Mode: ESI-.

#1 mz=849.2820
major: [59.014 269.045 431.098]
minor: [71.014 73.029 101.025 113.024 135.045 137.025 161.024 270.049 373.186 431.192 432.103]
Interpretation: Tentative composition C40H49O20-. CE 27.5.
Fragment ions: 59.014: C2H3O2-; 71.014: C3H3O2-; 73.029: C3H5O2-; 101.025: C4H5O3-; 113.024: C5H5O3-; 135.045: C8H7O2-; 137.025: C7H5O3-; 161.024: C9H5O3-; 269.045: C15H9O5-; 431.098: C21H19O10-; 431.192: C20H31O10-

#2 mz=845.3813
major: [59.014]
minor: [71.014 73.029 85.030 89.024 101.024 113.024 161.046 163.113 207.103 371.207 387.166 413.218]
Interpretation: Tentative composition C40H61O19-. CE 27.5.
Fragment ions: 59.014: C2H3O2-; 71.014: C3H3O2-; 101.024: C4H5O3-; 113.024: C5H5O3-; 207.103: C12H15O3-; 387.166: C18H27O9-

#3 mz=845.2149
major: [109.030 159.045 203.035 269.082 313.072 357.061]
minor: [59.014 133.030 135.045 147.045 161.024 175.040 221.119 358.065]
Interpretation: Tentative composition C39H41O21-. CE 27.5.
Fragment ions: 59.014: C2H3O2-; 109.030: C6H5O2-; 133.030: C8H5O2-; 135.045: C8H7O2-; 147.045: C9H7O2-; 159.045: C10H7O2-; 161.024: C9H5O3-; 175.040: C10H7O3-; 203.035: C11H7O4-; 221.119: C13H17O3-; 269.082: C16H13O4-; 313.072: C17H13O6-; 357.061: C18H13O8-

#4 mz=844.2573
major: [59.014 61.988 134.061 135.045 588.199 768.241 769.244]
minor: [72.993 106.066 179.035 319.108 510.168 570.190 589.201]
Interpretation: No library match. No formula scored well. Fragments with one fitting formula: 106.066 C7H8N-, 72.993 C2HO3-, 59.014 C2H3O2-. CE 27.5.

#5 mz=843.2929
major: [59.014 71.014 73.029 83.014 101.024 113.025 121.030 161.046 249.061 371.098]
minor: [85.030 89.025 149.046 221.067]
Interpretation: Tentative composition C38H51O21-. CE 27.5.
Fragment ions: 59.014: C2H3O2-; 71.014: C3H3O2-; 73.029: C3H5O2-; 83.014: C4H3O2-; 85.030: C4H5O2-; 89.025: C3H5O3-; 101.024: C4H5O3-; 113.025: C5H5O3-; 121.030: C7H5O2-; 149.046: C5H9O5-; 161.046: C6H9O5-; 221.067: C8H13O7-; 249.061: C9H13O8-; 371.098: C16H19O10-

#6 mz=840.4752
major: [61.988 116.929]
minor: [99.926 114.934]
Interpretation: Tentative composition C43H70NO15-. CE 27.5.

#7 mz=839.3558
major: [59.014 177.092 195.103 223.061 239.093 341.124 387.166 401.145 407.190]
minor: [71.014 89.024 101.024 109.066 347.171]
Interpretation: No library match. No formula scored well. Fragments with one fitting formula: 109.066 C7H9O-, 101.024 C4H5O3-, 89.024 C3H5O3-, 71.014 C3H3O2-, 59.014 C2H3O2-. CE 27.5.

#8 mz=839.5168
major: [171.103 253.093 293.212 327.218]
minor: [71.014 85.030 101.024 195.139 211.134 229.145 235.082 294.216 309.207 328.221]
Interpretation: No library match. No formula scored well. Fragments with one fitting formula: 171.103 C9H15O3-, 101.024 C4H5O3-, 85.030 C4H5O2-, 71.014 C3H3O2-. CE 27.5.

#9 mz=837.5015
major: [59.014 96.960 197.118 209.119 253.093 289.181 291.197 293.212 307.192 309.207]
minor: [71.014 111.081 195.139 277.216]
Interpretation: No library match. No formula scored well. Fragments with one fitting formula: 111.081 C7H11O-, 71.014 C3H3O2-, 59.014 C2H3O2-. CE 27.5.

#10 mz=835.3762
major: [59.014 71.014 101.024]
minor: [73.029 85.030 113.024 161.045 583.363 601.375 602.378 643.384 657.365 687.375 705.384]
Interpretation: Tentative composition C42H59O17-. CE 27.5.
Fragment ions: 59.014: C2H3O2-; 71.014: C3H3O2-; 73.029: C3H5O2-; 85.030: C4H5O2-; 101.024: C4H5O3-; 113.024: C5H5O3-; 161.045: C6H9O5-; 601.375: C35H53O8-; 687.375: C38H55O11-

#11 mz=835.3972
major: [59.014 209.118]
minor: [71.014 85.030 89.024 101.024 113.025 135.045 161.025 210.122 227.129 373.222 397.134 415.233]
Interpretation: Tentative composition C39H63O19-. CE 27.5.
Fragment ions: 59.014: C2H3O2-; 71.014: C3H3O2-; 85.030: C4H5O2-; 89.024: C3H5O3-; 101.024: C4H5O3-; 113.025: C5H5O3-; 135.045: C8H7O2-; 161.025: C9H5O3-; 209.118: C12H17O3-; 227.129: C12H19O4-

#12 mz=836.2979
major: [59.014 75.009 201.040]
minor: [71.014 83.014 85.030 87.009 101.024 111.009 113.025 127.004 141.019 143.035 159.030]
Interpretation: Tentative composition C39H50NO19-. CE 27.5.
Fragment ions: 59.014: C2H3O2-; 71.014: C3H3O2-; 75.009: C2H3O3-; 85.030: C4H5O2-; 101.024: C4H5O3-; 113.025: C5H5O3-; 127.004: C5H3O4-; 141.019: C6H5O4-; 143.035: C6H7O4-; 159.030: C6H7O5-; 201.040: C8H9O6-

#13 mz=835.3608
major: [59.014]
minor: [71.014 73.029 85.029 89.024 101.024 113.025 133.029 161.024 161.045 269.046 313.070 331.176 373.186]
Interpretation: Tentative composition C38H59O20-. CE 27.5.
Fragment ions: 59.014: C2H3O2-; 71.014: C3H3O2-; 89.024: C3H5O3-; 101.024: C4H5O3-; 113.025: C5H5O3-; 161.024: C9H5O3-

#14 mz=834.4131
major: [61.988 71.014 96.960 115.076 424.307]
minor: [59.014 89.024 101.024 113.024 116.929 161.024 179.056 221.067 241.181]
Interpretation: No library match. No formula scored well. Fragments with one fitting formula: 115.076 C6H11O2-, 113.024 C5H5O3-, 101.024 C4H5O3-, 89.024 C3H5O3-, 71.014 C3H3O2-, 59.014 C2H3O2-. CE 27.5.

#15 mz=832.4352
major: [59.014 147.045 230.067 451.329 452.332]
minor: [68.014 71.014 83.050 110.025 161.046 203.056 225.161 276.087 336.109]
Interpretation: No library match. No formula scored well. Fragments with one fitting formula: 161.046 C6H9O5-, 110.025 C5H4NO2-, 83.050 C5H7O-, 71.014 C3H3O2-, 68.014 C3H2NO-, 59.014 C2H3O2-. CE 27.5.

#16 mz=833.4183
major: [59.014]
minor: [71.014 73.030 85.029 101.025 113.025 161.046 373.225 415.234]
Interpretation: Tentative composition C40H65O18-. CE 27.5.
Fragment ions: 59.014: C2H3O2-; 71.014: C3H3O2-; 101.025: C4H5O3-; 373.225: C19H33O7-; 415.234: C21H35O8-

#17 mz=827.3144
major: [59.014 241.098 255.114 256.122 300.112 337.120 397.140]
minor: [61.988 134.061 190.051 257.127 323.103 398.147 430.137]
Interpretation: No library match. No formula scored well. Fragments with one fitting formula: 59.014 C2H3O2-. CE 27.5.

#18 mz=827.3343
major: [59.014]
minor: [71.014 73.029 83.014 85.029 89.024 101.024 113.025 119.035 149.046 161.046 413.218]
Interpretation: Likely formula C38H54O17 ([M+HCOO]-, ion C39H55O19-). CE 27.5.
Fragment ions: 59.014: C2H3O2-; 71.014: C3H3O2-; 73.029: C3H5O2-; 89.024: C3H5O3-; 101.024: C4H5O3-; 113.025: C5H5O3-; 161.046: C6H9O5-

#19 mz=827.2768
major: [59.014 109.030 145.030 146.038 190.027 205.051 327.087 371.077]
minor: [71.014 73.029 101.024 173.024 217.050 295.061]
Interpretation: Tentative composition C41H47O18-. CE 27.5.
Fragment ions: 59.014: C2H3O2-; 71.014: C3H3O2-; 73.029: C3H5O2-; 101.024: C4H5O3-; 109.030: C6H5O2-; 145.030: C9H5O2-; 146.038: C9H6O2-•; 190.027: C10H6O4-•; 205.051: C11H9O4-; 217.050: C12H9O4-; 295.061: C17H11O5-; 327.087: C18H15O6-; 371.077: C19H15O8-

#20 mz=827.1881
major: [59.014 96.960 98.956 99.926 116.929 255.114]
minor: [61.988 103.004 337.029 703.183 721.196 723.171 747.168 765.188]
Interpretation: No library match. No formula scored well. Fragments with one fitting formula: 103.004 C3H3O4-, 59.014 C2H3O2-. CE 27.5.

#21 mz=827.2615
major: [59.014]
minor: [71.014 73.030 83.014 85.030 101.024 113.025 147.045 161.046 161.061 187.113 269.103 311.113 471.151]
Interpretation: Tentative composition C37H47O21-. CE 27.5.
Fragment ions: 59.014: C2H3O2-; 71.014: C3H3O2-; 73.030: C3H5O2-; 85.030: C4H5O2-; 101.024: C4H5O3-; 113.025: C5H5O3-; 147.045: C9H7O2-; 161.046: C6H9O5-; 161.061: C10H9O2-; 187.113: C13H15O-; 269.103: C13H17O6-

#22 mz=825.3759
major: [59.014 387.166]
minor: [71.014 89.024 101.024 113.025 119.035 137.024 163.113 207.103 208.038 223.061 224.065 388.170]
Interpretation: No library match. No formula scored well. Fragments with one fitting formula: 101.024 C4H5O3-, 89.024 C3H5O3-, 71.014 C3H3O2-, 59.014 C2H3O2-. CE 27.5.

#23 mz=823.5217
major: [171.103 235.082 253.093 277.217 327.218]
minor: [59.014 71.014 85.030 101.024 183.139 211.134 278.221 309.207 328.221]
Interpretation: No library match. No formula scored well. Fragments with one fitting formula: 171.103 C9H15O3-, 101.024 C4H5O3-, 85.030 C4H5O2-, 71.014 C3H3O2-, 59.014 C2H3O2-. CE 27.5.

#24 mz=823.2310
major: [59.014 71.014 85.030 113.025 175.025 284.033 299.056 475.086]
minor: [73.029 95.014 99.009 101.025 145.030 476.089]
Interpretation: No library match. No formula scored well. Fragments with one fitting formula: 113.025 C5H5O3-, 101.025 C4H5O3-, 99.009 C4H3O3-, 95.014 C5H3O2-, 85.030 C4H5O2-, 73.029 C3H5O2-, 71.014 C3H3O2-, 59.014 C2H3O2-. CE 27.5.

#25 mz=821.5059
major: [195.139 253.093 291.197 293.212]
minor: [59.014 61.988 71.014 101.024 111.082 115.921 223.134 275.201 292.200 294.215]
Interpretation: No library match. No formula scored well. Fragments with one fitting formula: 111.082 C7H11O-, 101.024 C4H5O3-, 71.014 C3H3O2-, 59.014 C2H3O2-. CE 27.5.

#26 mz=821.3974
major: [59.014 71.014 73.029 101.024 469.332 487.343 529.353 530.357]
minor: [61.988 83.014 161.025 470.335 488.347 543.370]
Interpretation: Tentative composition C42H61O16-. CE 27.5.
Fragment ions: 59.014: C2H3O2-; 71.014: C3H3O2-; 73.029: C3H5O2-; 83.014: C4H3O2-; 101.024: C4H5O3-; 161.025: C9H5O3-; 469.332: C30H45O4-; 487.343: C30H47O5-; 529.353: C32H49O6-; 543.370: C33H51O6-

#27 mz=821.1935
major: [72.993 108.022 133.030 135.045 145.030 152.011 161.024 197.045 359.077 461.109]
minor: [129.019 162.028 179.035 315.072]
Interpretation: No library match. No formula scored well. Fragments with one fitting formula: 129.019 C5H5O4-, 72.993 C2HO3-. CE 27.5.

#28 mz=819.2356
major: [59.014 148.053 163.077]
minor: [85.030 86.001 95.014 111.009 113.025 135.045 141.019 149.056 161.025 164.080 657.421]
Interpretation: Tentative composition C38H43O20-. CE 27.5.
Fragment ions: 59.014: C2H3O2-; 111.009: C5H3O3-; 113.025: C5H5O3-; 141.019: C6H5O4-; 148.053: C9H8O2-•; 161.025: C9H5O3-; 163.077: C10H11O2-

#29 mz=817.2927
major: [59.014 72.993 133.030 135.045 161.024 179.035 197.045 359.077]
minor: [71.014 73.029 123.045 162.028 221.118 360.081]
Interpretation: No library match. No formula scored well. Fragments with one fitting formula: 123.045 C7H7O2-, 72.993 C2HO3-, 59.014 C2H3O2-. CE 27.5.

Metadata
Study organism: Perilla frutescens
Instrument: Q Exactive
Dataset: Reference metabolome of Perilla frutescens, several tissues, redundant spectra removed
